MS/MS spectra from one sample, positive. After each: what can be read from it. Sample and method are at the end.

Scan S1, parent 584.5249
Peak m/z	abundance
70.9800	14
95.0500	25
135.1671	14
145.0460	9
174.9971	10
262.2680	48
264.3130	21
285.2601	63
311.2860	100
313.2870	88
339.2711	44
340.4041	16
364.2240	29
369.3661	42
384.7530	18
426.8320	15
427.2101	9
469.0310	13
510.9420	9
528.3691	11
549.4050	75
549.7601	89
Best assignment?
Ion formula probably C35H70NO5+. RT = 1750 s

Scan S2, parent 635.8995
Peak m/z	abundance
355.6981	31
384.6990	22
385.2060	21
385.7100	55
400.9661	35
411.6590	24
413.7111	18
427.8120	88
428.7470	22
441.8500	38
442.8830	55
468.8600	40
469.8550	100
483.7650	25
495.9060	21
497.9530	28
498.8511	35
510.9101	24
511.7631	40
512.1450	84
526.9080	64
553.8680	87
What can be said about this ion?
Reads as inorganic or metal-containing ion. RT = 1751 s

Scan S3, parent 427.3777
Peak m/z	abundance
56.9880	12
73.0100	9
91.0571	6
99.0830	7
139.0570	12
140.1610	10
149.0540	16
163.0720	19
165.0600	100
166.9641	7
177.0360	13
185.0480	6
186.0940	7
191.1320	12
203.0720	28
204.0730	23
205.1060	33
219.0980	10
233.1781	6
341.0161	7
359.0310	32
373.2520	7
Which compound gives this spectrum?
Ion formula C26H51O4+; adduct and structure open. A better scan would help confirm this. Much of the strong signal is not assigned to this ion. RT = 1751 s

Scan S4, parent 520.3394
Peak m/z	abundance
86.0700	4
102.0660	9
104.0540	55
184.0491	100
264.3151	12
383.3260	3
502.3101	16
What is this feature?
Ion formula probably C26H51NO7P+. A better scan would help confirm this. RT = 1751 s

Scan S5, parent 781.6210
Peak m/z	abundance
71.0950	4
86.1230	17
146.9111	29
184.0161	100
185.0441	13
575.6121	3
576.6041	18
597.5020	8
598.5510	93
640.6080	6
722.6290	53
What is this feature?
Ion formula probably C45H86N2O6P+. A better scan would help confirm this. RT = 1751 s

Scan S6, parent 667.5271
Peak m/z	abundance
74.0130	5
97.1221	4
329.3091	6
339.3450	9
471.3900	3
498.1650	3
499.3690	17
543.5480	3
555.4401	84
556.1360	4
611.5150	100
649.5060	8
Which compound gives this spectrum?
Ion formula C41H72NaO5+; adduct and structure open. Another ion of the same compound would help confirm this. RT = 1751 s

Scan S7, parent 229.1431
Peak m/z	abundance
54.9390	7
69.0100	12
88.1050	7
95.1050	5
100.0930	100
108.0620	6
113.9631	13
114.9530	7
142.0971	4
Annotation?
Ion formula probably C12H21O4+. A better scan would help confirm this. Much of the strong signal is not assigned to this ion. RT = 1752 s

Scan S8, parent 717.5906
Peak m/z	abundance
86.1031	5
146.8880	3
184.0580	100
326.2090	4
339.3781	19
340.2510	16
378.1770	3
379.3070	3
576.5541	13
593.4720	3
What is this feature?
Ion formula C40H82N2O6P+; adduct and structure open. A better scan would help confirm this. Much of the strong signal is not assigned to this ion. RT = 1752 s

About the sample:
Organism or sample type: Homo sapiens
MS platform: Orbitrap Eclipse
Run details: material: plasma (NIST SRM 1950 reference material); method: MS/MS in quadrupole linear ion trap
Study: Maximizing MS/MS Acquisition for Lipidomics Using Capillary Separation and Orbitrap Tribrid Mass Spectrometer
